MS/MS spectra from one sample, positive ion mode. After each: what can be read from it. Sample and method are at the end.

{"spectrumId": "F1", "pepmass": 339.1900, "chargeState": "1+", "ms2": [[95.085,8,"C7H11+"],[121.101,4,"C9H13+"],[125.096,7,"C8H13O+"],[126.091,6,"C7H12NO+"],[164.071,100,"C9H10NO2+ (C8H17NO3 lost)"],[182.081,67,"C9H12NO3+ (C8H15NO2 lost)"]]}
Annotation: Tentative composition C17H27N2O5+. It comes off at 237 s.

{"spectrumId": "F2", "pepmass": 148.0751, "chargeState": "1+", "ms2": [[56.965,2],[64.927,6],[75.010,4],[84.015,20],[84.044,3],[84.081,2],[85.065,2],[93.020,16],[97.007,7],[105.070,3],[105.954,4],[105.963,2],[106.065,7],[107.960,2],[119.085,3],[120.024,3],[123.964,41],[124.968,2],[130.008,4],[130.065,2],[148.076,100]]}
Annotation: C9H10NO+; most likely C9H9NO as [M+H]+. No structure assigned. It comes off at 237 s.

{"spectrumId": "F3", "pepmass": 495.2926, "chargeState": "1+", "ms2": [[109.065,38,"C7H9O+"],[147.117,6,"C11H15+"],[159.117,7,"C12H15+"],[237.164,7,"C18H21+"],[239.179,6,"C18H23+"],[251.180,8,"C19H23+"],[255.174,24,"C18H23O+"],[269.190,87,"C19H25O+"],[273.185,100,"C18H25O2+"],[283.170,13],[285.185,5,"C19H25O2+"],[287.200,58,"C19H27O2+"],[301.179,32,"C19H25O3+ (C8H18O5 lost)"],[305.213,9],[319.190,40,"C19H27O4+ (C8H16O4 lost)"],[477.292,9]]}
Annotation: Tentative composition C27H43O8+. It comes off at 239 s.

{"spectrumId": "F4", "pepmass": 527.4144, "chargeState": "1+", "ms2": [[70.065,1,"C4H8N+"],[72.081,2,"C4H10N+"],[86.096,3,"C5H12N+"],[140.143,2,"C9H18N+"],[157.170,5,"C9H21N2+"],[204.175,1,"C14H22N+"],[217.153,1],[240.195,3],[271.201,23,"C14H27N2O3+"],[288.228,2,"C14H30N3O3+"],[294.242,5,"C18H32NO2+"],[311.269,7,"C18H35N2O2+"],[329.064,1],[396.358,5,"C23H46N3O2+ (C5H9NO3 lost)"],[397.342,2,"C23H45N2O3+ (C5H10N2O2 lost)"],[413.384,11,"C23H49N4O2+ (C5H6O3 lost)"],[509.403,2],[527.416,100,"precursor"]]}
Annotation: Tentative composition C28H55N4O5+. It comes off at 239 s.

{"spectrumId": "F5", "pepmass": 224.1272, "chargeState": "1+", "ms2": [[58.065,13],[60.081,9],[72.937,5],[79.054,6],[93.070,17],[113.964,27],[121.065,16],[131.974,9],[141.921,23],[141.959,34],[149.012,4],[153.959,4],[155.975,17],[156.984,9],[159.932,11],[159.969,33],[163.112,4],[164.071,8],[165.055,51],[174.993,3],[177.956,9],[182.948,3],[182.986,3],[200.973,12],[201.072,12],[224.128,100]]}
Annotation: Ion formula C12H18NO3+; adduct and structure open. A better scan would help confirm this. It comes off at 243 s.

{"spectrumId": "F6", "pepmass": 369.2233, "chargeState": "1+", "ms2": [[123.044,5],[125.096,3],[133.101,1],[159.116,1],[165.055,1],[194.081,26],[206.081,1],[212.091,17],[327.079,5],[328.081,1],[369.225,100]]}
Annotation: Tentative composition C18H34NaO6+. Another ion of the same compound would help confirm this. It comes off at 245 s.

{"spectrumId": "F7", "pepmass": 346.2572, "chargeState": "1+", "ms2": [[60.045,100,"C2H6NO+"],[142.123,5,"C8H16NO+"],[155.106,5,"C9H15O2+ (C9H21NO3 lost)"],[160.133,13,"C8H18NO2+ (C10H18O3 lost)"],[173.117,10,"C9H17O3+ (C9H19NO2 lost)"],[196.134,4]]}
Annotation: C18H36NO5+; most likely C18H35NO5 as [M+H]+. No structure assigned. A better scan would help confirm this. It comes off at 246 s.
Chance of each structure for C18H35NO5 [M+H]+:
- Broussonetine D, O=C(CCCCO)CCCCCCCCC1NC(CO)C(O)C1O (0.25)
- OCCCC(O)CCCCCC=CCCC1NC(CO)C(O)C1O (in silico) (0.05)
- something else (0.70)

{"spectrumId": "F8", "pepmass": 447.3448, "chargeState": "1+", "ms2": [[85.065,5,"C5H9O+"],[93.070,4,"C7H9+"],[99.044,6,"C5H7O2+"],[109.065,24,"C7H9O+"],[109.101,5,"C8H13+"],[111.081,6,"C7H11O+"],[121.101,6,"C9H13+"],[123.080,5,"C8H11O+"],[125.096,9,"C8H13O+"],[133.065,7,"C9H9O+"],[133.101,5,"C10H13+"],[136.062,8],[137.097,4,"C9H13O+"],[145.101,6,"C11H13+"],[147.117,13,"C11H15+"],[159.117,5,"C12H15+"],[161.096,4,"C11H13O+"],[165.092,6,"C10H13O2+"],[241.195,14,"C18H25+"],[245.093,9],[251.179,6],[253.194,5],[257.189,6,"C18H25O+ (C10H22O3 lost)"],[259.205,25,"C18H27O+ (C10H20O3 lost)"],[269.190,29],[270.194,5],[271.204,6,"C19H27O+ (C9H20O3 lost)"],[287.200,100,"C19H27O2+ (C9H20O2 lost)"],[429.300,19]]}
Annotation: Tentative composition C28H47O4+. A better scan would help confirm this. It comes off at 247 s.
Chance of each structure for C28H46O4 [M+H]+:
- CC(C=CC(C)C1CC(O)C2=C3CC(O)C4CC(O)CCC4(C)C3CCC21C)C(C)CO (0.12)
- something else (0.88)

{"spectrumId": "F9", "pepmass": 227.1744, "chargeState": "1+", "ms2": [[86.096,100,"C5H12N+ (C7H11NO2 lost)"],[114.091,10,"C6H12NO+ (C6H11NO lost)"],[154.159,28,"C10H20N+ (C2H3NO2 lost)"],[182.154,24,"C11H20NO+ (CH3NO lost)"],[199.180,31,"C11H23N2O+ (CO lost)"],[227.175,51,"precursor"]]}
Annotation: [M+H]+ of C12H22N2O2; a weak lead is Cyclo(L-leucyl-leucyl), CC(C)CC1NC(=O)C(CC(C)C)NC1=O or something close to it. Likely class: Carboxylic acids and derivatives. It comes off at 249 s.
Chance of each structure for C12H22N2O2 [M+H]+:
- Cyclo(L-leucyl-leucyl), CC(C)CC1NC(=O)C(CC(C)C)NC1=O (0.51)
- Cyclo-(Leu-Ile), CCC(C)C1N=C(O)C(CC(C)C)N=C1O (0.04)
- something else (0.45)

{"spectrumId": "F10", "pepmass": 435.1057, "chargeState": "1+", "ms2": [[107.049,79,"C7H7O+"],[124.039,16],[125.096,5],[133.064,10,"C9H9O+"],[311.054,19,"C17H11O6+ (C7H8O2 lost)"],[323.055,42,"C18H11O6+ (C6H8O2 lost)"],[361.160,7],[399.086,30,"C24H15O6+ (2 H2O lost)"],[417.097,100,"C24H17O7+ (H2O lost)"],[435.107,7,"precursor"]]}
Annotation: C24H19O8+; most likely C24H18O8 as [M+H]+. No structure assigned. It comes off at 250 s.

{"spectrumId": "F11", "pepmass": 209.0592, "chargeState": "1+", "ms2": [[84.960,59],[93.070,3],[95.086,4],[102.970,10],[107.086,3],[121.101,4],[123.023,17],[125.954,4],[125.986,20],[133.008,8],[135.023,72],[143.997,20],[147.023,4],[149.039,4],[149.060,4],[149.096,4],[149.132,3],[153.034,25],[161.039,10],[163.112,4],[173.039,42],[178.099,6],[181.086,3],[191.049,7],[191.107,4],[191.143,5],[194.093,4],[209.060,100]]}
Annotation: Losses from the precursor: 2 H2O to 173.039. Fragments with one fitting formula: 95.086 C7H11+. No confident formula. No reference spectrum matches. It comes off at 251 s.

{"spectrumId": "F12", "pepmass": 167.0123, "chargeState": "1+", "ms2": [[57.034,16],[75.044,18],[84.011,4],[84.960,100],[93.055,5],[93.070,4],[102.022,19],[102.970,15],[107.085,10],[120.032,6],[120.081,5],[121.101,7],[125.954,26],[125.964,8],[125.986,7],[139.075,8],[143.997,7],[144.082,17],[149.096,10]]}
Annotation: Reads as calcium adduct ion (CaC5H7N2O2+). It comes off at 252 s.

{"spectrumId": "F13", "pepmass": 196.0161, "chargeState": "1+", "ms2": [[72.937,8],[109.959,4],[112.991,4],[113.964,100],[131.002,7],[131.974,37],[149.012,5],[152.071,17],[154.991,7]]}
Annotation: Reads as iron adduct ion (FeC6H10N3O+). It comes off at 256 s.

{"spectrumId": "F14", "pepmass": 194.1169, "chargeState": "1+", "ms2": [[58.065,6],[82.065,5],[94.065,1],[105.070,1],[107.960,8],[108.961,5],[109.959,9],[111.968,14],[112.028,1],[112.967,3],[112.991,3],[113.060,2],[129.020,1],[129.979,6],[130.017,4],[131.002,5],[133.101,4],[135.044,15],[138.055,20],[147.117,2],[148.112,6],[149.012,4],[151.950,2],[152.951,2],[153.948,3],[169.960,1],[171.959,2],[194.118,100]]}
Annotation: C11H16NO2+; most likely C11H15NO2 as [M+H]+. No structure assigned. It comes off at 258 s.

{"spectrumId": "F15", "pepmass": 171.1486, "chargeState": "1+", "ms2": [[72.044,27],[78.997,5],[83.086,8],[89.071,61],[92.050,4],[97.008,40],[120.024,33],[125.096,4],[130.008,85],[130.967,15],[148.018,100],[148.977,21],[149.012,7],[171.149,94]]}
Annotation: C9H19N2O+; most likely C9H18N2O as [M+H]+. No structure assigned. Much of the strong signal is not assigned to this ion. It comes off at 258 s.

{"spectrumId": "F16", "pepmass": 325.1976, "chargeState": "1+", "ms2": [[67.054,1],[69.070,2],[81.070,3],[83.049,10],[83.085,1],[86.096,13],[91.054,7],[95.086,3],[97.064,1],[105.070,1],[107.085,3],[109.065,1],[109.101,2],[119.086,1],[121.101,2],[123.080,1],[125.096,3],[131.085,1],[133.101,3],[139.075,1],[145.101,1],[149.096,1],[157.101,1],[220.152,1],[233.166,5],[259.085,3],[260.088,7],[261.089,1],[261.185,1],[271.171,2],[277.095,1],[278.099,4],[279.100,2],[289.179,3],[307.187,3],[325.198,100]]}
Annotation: Losses from the precursor: H2O to 307.187. Fragments with one fitting formula: 157.101 C12H13+, 145.101 C11H13+, 133.101 C10H13+, 131.085 C10H11+, 125.096 C8H13O+, 123.080 C8H11O+, 121.101 C9H13+, 119.086 C9H11+, 109.101 C8H13+, 109.065 C7H9O+, 107.085 C8H11+, 105.070 C8H9+, 97.064 C6H9O+, 95.086 C7H11+, 91.054 C7H7+, 86.096 C5H12N+, 83.085 C6H11+, 83.049 C5H7O+, 81.070 C6H9+, 69.070 C5H9+, 67.054 C5H7+. No confident formula. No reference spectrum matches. It comes off at 260 s.

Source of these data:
Organism or sample type: Equus quagga boehmi
MS platform: Q Exactive
Study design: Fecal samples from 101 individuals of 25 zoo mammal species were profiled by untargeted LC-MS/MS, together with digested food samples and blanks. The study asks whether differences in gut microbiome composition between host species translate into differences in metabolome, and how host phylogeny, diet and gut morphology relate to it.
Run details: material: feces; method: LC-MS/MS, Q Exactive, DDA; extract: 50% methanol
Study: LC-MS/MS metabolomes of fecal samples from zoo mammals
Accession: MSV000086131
